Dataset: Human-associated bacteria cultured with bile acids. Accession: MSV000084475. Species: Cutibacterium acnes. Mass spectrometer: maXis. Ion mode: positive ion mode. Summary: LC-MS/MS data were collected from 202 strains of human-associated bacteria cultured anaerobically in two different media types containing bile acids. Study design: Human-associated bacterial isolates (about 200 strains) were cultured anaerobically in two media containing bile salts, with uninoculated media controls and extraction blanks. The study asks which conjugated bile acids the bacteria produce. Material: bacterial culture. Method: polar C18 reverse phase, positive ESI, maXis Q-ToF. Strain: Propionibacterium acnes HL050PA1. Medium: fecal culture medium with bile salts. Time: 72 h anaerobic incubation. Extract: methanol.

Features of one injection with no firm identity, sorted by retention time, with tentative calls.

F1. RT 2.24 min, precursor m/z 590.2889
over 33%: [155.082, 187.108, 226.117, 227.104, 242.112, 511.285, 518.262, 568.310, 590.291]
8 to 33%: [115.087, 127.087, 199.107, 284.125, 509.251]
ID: By mass alone: 127.087 C6H11N2O+.

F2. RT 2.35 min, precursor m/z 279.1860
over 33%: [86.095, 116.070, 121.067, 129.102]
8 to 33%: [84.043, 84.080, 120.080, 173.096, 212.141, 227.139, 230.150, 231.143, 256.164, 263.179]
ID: By mass alone: 120.080 C8H10N+, 116.070 C5H10NO2+, 84.080 C5H10N+. Commonly read as 120.080 (phenylalanine immonium), 84.080 (lysine or pipecolate immonium), though other structures fit.

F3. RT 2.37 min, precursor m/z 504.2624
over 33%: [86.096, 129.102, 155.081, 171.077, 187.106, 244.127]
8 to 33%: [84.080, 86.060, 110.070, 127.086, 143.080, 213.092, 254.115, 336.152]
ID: By mass alone: 143.080 C6H11N2O2+, 129.102 C6H13N2O+, 86.096 C5H12N+, 86.060 C4H8NO+, 84.080 C5H10N+. Commonly read as 86.096 (leucine or isoleucine immonium), 84.080 (lysine or pipecolate immonium), though other structures fit.

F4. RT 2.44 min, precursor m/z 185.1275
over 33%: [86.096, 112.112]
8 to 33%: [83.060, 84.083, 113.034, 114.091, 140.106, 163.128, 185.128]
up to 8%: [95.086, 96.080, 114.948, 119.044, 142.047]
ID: Ion formula C9H17N2O2+; adduct and structure open. A better scan would help confirm this. (p = 0.96).
Chance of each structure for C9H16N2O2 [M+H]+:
  3-methyl-6-(2-methylpropyl)piperazine-2,5-dione, CC(C)CC1NC(=O)C(C)NC1=O: 7%
  3-[(2S)-Butan-2-yl]-6-methylpiperazine-2,5-dione, CCC(C)C1NC(=O)C(C)NC1=O: 3%
  something else: 90%
Peak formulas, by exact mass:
  185.128 C9H17N2O2+ (precursor)
  140.106 C8H14NO+
  114.091 C6H12NO+
  113.034 C4H5N2O2+
  112.112 C7H14N+
  96.080 C6H10N+
  95.086 C7H11+
  86.096 C5H12N+
  83.060 C4H7N2+

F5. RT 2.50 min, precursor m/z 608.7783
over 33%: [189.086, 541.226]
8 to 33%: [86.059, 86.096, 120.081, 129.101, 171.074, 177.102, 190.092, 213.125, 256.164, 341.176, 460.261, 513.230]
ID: By mass alone: 120.081 C8H10N+, 86.096 C5H12N+, 86.059 C4H8NO+. Commonly read as 86.096 (leucine or isoleucine immonium), though other structures fit.

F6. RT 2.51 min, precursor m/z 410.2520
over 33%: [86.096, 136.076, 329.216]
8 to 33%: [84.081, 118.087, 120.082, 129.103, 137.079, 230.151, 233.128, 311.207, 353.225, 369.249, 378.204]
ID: By mass alone: 136.076 C8H10NO+, 129.103 C6H13N2O+, 86.096 C5H12N+, 84.081 C5H10N+. Commonly read as 136.076 (tyrosine immonium), 86.096 (leucine or isoleucine immonium), 84.081 (lysine or pipecolate immonium), though other structures fit.

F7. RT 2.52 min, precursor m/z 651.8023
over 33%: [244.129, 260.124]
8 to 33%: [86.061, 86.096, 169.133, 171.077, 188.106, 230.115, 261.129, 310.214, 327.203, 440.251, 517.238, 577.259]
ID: By mass alone: 86.096 C5H12N+, 86.061 C4H8NO+.

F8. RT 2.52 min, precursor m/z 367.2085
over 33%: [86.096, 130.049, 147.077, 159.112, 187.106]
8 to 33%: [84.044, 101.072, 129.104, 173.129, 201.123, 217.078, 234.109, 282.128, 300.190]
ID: By mass alone: 130.049 C5H8NO3+, 86.096 C5H12N+, 84.044 C4H6NO+. Commonly read as 86.096 (leucine or isoleucine immonium), 84.044 (glutamate or glutamine fragment), though other structures fit.

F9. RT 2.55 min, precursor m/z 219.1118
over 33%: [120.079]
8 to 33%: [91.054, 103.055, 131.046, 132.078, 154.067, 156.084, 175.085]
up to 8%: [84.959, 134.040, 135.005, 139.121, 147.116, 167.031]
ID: C12H15N2O2+; most likely C12H14N2O2 as [M+H]+. No structure assigned. Likely class: Carboxylic acids and derivatives. A better scan would help confirm this. (p = 0.92).
Chance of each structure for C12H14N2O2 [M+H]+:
  Cyclo(L-Phe-Ala), CC1NC(=O)C(Cc2ccccc2)NC1=O: 40%
  something else: 60%
Peak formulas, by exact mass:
  147.116 C11H15+
  120.079 C8H10N+
  91.054 C7H7+

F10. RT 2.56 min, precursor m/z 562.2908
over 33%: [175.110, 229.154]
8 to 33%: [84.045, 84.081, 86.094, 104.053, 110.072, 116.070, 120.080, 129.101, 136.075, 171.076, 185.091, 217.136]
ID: C24H44N5O8S+; most likely C24H43N5O8S as [M+H]+. No structure assigned. A better scan would help confirm this. (p = 0.92).
Peak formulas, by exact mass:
  229.154 C11H21N2O3+
  217.136 C10H21N2OS+
  185.091 C8H13N2O3+
  175.110 C10H13N3+•
  171.076 C7H11N2O3+
  136.075 C8H10NO+
  129.101 C6H13N2O+
  120.080 C8H10N+
  116.070 C5H10NO2+
  110.072 C5H8N3+
  104.053 C4H10NS+
  84.081 C5H10N+
  84.045 C4H6NO+

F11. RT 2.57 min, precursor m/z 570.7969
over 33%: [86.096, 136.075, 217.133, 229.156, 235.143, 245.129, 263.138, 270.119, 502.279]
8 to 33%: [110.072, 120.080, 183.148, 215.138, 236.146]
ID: By mass alone: 120.080 C8H10N+, 86.096 C5H12N+. Commonly read as 120.080 (phenylalanine immonium), 86.096 (leucine or isoleucine immonium), though other structures fit.

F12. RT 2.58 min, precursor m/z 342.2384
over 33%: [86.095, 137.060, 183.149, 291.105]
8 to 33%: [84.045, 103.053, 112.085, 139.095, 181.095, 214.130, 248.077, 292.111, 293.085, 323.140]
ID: C17H32N3O4+; most likely C17H31N3O4 as [M+H]+. No structure assigned. (p = 0.71).
Peak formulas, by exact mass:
  183.149 C10H19N2O+
  137.060 C8H9O2+
  103.053 C8H7+
  86.095 C5H12N+
  84.045 C4H6NO+

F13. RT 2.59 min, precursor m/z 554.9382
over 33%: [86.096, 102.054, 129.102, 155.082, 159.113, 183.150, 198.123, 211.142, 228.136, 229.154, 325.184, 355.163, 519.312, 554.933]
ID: By mass alone: 102.054 C4H8NO2+, 86.096 C5H12N+. Commonly read as 86.096 (leucine or isoleucine immonium), though other structures fit.

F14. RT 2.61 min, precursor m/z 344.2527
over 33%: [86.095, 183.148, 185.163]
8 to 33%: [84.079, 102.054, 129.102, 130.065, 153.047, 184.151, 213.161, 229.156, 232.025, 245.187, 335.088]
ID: Best ion formula, uncertain: C17H34N3O4+. A better scan would help confirm this. (p = 0.84).
Peak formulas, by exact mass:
  245.187 C15H23N3+•
  229.156 C14H19N3+•
  183.148 C10H19N2O+
  130.065 C9H8N+
  129.102 C6H13N2O+
  102.054 C4H8NO2+
  86.095 C5H12N+

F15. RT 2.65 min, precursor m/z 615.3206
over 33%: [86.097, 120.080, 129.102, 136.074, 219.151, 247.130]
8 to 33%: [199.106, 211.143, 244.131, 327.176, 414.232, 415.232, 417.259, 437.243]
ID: By mass alone: 120.080 C8H10N+, 86.097 C5H12N+. Commonly read as 120.080 (phenylalanine immonium), 86.097 (leucine or isoleucine immonium), though other structures fit.

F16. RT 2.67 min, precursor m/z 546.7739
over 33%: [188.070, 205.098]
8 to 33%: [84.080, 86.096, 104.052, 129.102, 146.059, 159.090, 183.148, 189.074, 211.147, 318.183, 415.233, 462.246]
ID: By mass alone: 159.090 C10H11N2+, 129.102 C6H13N2O+, 86.096 C5H12N+, 84.080 C5H10N+. Commonly read as 159.090 (tryptophan immonium), though other structures fit.

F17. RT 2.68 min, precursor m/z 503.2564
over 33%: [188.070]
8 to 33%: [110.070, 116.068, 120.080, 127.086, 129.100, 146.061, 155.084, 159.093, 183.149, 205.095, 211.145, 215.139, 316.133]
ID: By mass alone: 120.080 C8H10N+.

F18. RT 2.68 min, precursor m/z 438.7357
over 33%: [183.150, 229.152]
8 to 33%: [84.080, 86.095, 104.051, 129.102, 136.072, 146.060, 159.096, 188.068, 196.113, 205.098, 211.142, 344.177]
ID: By mass alone: 86.095 C5H12N+, 84.080 C5H10N+. Commonly read as 84.080 (lysine or pipecolate immonium), though other structures fit.

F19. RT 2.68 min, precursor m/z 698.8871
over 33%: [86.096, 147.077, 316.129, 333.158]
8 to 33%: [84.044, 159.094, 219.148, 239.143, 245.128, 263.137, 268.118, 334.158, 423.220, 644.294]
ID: By mass alone: 86.096 C5H12N+, 84.044 C4H6NO+. Commonly read as 86.096 (leucine or isoleucine immonium), 84.044 (glutamate or glutamine fragment), though other structures fit.

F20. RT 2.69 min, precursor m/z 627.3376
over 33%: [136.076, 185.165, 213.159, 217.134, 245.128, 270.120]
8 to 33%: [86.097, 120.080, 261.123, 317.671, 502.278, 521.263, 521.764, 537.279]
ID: By mass alone: 136.076 C8H10NO+, 120.080 C8H10N+, 86.097 C5H12N+. Commonly read as 136.076 (tyrosine immonium), 120.080 (phenylalanine immonium), 86.097 (leucine or isoleucine immonium), though other structures fit.

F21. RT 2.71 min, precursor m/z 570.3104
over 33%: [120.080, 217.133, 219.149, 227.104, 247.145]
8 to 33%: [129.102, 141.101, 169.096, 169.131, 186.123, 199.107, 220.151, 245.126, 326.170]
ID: By mass alone: 120.080 C8H10N+. Commonly read as 120.080 (phenylalanine immonium), though other structures fit.

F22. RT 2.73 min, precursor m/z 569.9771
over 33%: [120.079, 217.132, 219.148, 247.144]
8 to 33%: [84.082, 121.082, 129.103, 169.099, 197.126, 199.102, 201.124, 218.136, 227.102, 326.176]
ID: By mass alone: 129.103 C6H13N2O+.

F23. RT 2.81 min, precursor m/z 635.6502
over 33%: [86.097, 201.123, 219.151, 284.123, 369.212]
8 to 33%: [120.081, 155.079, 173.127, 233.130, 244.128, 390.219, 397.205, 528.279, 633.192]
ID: By mass alone: 120.081 C8H10N+, 86.097 C5H12N+. Commonly read as 120.081 (phenylalanine immonium), 86.097 (leucine or isoleucine immonium), though other structures fit.

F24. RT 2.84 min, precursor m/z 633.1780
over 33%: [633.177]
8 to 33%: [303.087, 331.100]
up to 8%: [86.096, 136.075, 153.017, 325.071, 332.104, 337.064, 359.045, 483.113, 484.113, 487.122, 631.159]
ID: By mass alone: 86.096 C5H12N+. Commonly read as 86.096 (leucine or isoleucine immonium), though other structures fit. Tentative formulas, best first: C25H33N2O17+ (97% of fragment height).

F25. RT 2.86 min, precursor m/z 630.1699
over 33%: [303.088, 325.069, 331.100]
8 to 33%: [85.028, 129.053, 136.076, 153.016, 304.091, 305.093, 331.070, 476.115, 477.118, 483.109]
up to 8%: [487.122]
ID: By mass alone: 136.076 C8H10NO+, 85.028 C4H5O2+. Commonly read as 136.076 (tyrosine immonium), though other structures fit.

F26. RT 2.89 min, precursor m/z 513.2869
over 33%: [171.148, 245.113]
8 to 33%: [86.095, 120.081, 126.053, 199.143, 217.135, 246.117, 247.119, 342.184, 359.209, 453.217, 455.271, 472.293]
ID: By mass alone: 86.095 C5H12N+. Commonly read as 86.095 (leucine or isoleucine immonium), though other structures fit.

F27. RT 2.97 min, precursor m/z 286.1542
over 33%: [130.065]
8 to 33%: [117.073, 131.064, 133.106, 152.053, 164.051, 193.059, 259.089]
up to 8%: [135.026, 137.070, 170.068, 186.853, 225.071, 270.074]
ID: C16H20N3O2+; most likely C16H19N3O2 as [M+H]+. No structure assigned. A better scan would help confirm this. (p = 0.86).
Peak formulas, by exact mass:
  137.070 C7H9N2O+
  130.065 C9H8N+

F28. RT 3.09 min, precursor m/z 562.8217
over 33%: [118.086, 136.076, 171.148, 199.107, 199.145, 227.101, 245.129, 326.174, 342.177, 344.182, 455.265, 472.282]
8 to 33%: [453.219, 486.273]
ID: By mass alone: 118.086 C5H12NO2+.

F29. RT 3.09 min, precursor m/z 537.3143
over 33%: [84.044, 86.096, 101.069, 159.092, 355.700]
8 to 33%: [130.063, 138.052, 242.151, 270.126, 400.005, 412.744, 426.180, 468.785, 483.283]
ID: By mass alone: 86.096 C5H12N+, 84.044 C4H6NO+. Commonly read as 86.096 (leucine or isoleucine immonium), 84.044 (glutamate or glutamine fragment), though other structures fit.
